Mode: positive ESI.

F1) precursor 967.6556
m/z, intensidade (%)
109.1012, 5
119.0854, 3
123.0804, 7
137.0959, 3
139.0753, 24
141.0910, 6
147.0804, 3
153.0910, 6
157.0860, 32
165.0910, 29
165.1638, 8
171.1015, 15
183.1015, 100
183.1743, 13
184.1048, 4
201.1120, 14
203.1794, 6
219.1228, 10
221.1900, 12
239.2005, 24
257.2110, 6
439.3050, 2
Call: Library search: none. No formula scored well. Fragments with one fitting formula: 171.1015 C9H15O3+, 165.1638 C12H21+, 157.0860 C8H13O3+, 141.0910 C8H13O2+, 123.0804 C8H11O+, 109.1012 C8H13+. tR 7.7 min.

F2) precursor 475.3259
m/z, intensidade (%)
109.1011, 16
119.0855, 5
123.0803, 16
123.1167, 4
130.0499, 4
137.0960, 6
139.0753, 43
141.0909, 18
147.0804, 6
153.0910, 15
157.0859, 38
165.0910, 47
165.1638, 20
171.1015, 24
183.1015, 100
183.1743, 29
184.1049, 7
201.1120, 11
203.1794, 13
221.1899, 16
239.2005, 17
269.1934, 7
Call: Ion formula probably C25H47O8+. This ion alone may not settle the call. (p = 0.70). tR 6.1 min.
Fragment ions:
  m/z 109.1011 C8H13+
  m/z 119.0855 C9H11+
  m/z 123.0803 C8H11O+
  m/z 123.1167 C9H15+
  m/z 137.0960 C9H13O+
  m/z 139.0753 C8H11O2+
  m/z 141.0909 C8H13O2+
  m/z 147.0804 C10H11O+
  m/z 153.0910 C9H13O2+
  m/z 157.0859 C8H13O3+
  m/z 165.0910 C10H13O2+
  m/z 165.1638 C12H21+
  m/z 171.1015 C9H15O3+
  m/z 183.1015 C10H15O3+
  m/z 183.1743 C12H23O+
  m/z 201.1120 C10H17O4+
  m/z 203.1794 C15H23+
  m/z 221.1899 C15H25O+
  m/z 239.2005 C15H27O2+

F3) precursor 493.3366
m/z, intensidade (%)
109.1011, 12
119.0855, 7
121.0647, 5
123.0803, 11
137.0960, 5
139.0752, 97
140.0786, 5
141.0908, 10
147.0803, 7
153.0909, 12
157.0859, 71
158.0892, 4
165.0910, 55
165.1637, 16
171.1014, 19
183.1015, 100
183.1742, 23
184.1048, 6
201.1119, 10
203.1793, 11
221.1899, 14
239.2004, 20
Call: Ion formula probably C25H49O9+. (p = 0.75). tR 6.0 min.
Fragment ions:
  m/z 109.1011 C8H13+
  m/z 119.0855 C9H11+
  m/z 121.0647 C8H9O+
  m/z 123.0803 C8H11O+
  m/z 137.0960 C9H13O+
  m/z 139.0752 C8H11O2+
  m/z 141.0908 C8H13O2+
  m/z 147.0803 C10H11O+
  m/z 153.0909 C9H13O2+
  m/z 157.0859 C8H13O3+
  m/z 165.0910 C10H13O2+
  m/z 165.1637 C12H21+
  m/z 171.1014 C9H15O3+
  m/z 183.1015 C10H15O3+
  m/z 183.1742 C12H23O+
  m/z 201.1119 C10H17O4+
  m/z 203.1793 C15H23+
  m/z 221.1899 C15H25O+
  m/z 239.2004 C15H27O2+

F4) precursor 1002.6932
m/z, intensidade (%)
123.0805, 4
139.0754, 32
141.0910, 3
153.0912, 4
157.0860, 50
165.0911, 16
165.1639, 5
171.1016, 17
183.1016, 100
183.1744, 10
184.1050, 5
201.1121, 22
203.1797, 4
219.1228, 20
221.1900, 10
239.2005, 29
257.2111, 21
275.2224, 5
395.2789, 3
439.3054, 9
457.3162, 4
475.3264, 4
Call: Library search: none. No formula scored well. Fragments with one fitting formula: 171.1016 C9H15O3+, 157.0860 C8H13O3+. tR 6.1 min.

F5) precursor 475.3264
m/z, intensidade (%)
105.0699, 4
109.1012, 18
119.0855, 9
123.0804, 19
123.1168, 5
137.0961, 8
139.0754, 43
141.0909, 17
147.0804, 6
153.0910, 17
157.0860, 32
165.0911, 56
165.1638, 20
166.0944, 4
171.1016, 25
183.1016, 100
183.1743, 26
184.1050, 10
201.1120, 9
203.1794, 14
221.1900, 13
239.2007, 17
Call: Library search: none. Ranked ion formulas (unconfirmed): C25H47O8+ 0.77. The first would be C25H46O8 as [M+H]+. Assuming C25H47O8+: fragment formulas: 239.2007 C15H27O2+, 221.1900 C15H25O+, 203.1794 C15H23+, 201.1120 C10H17O4+, 183.1743 C12H23O+, 183.1016 C10H15O3+, 171.1016 C9H15O3+, 165.1638 C12H21+, 165.0911 C10H13O2+, 157.0860 C8H13O3+, 153.0910 C9H13O2+, 147.0804 C10H11O+, 141.0909 C8H13O2+, 139.0754 C8H11O2+, 137.0961 C9H13O+, 123.1168 C9H15+, 123.0804 C8H11O+, 119.0855 C9H11+, 109.1012 C8H13+, 105.0699 C8H9+. tR 6.8 min.

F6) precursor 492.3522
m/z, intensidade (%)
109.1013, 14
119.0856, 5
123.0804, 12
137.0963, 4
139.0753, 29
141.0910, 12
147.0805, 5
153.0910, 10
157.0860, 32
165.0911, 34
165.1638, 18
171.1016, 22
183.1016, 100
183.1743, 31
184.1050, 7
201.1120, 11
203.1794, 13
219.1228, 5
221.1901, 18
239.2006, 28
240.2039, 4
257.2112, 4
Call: Ion formula probably C25H50NO8+. (p = 0.56). tR 6.8 min.
Fragment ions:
  m/z 109.1013 C8H13+
  m/z 119.0856 C9H11+
  m/z 123.0804 C8H11O+
  m/z 139.0753 C8H11O2+
  m/z 141.0910 C8H13O2+
  m/z 147.0805 C10H11O+
  m/z 153.0910 C9H13O2+
  m/z 157.0860 C8H13O3+
  m/z 165.0911 C10H13O2+
  m/z 165.1638 C12H21+
  m/z 171.1016 C9H15O3+
  m/z 183.1016 C10H15O3+
  m/z 183.1743 C12H23O+
  m/z 201.1120 C10H17O4+
  m/z 203.1794 C15H23+
  m/z 219.1228 C10H19O5+
  m/z 221.1901 C15H25O+
  m/z 239.2006 C15H27O2+

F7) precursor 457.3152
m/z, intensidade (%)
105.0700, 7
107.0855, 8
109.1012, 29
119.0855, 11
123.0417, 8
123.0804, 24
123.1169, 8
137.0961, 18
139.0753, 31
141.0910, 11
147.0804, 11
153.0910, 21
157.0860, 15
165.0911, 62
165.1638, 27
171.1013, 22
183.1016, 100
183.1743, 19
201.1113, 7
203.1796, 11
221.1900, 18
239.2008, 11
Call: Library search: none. Ranked ion formulas (unconfirmed): C25H45O7+ 0.57. The first would be C25H44O7 as [M+H]+. Assuming C25H45O7+: fragments: 239.2008 C15H27O2+, 221.1900 C15H25O+, 203.1796 C15H23+, 183.1743 C12H23O+, 183.1016 C10H15O3+, 171.1013 C9H15O3+, 165.1638 C12H21+, 165.0911 C10H13O2+, 157.0860 C8H13O3+, 153.0910 C9H13O2+, 147.0804 C10H11O+, 141.0910 C8H13O2+, 139.0753 C8H11O2+, 137.0961 C9H13O+, 123.1169 C9H15+, 123.0804 C8H11O+, 119.0855 C9H11+, 109.1012 C8H13+, 107.0855 C8H11+, 105.0700 C8H9+. tR 6.1 min.

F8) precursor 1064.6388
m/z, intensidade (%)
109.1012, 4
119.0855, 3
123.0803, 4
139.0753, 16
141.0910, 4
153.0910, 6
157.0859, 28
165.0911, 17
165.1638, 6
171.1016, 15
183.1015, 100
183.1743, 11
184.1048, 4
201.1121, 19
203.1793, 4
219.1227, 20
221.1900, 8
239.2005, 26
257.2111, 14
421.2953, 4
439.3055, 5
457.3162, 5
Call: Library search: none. No formula scored well. Fragments with one fitting formula: 171.1016 C9H15O3+, 165.1638 C12H21+, 157.0859 C8H13O3+. tR 7.5 min.

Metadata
Source: Mycobacterium sp. BK558
Mass spectrometer: Q Exactive
Medium: R2A
Method: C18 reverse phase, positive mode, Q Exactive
Strain: Mycobacterium sp. BK558
Material: culture supernatant
Extract: methanol-water (1:1)
Dataset: Populus trees 153 microbial isolates
Accession: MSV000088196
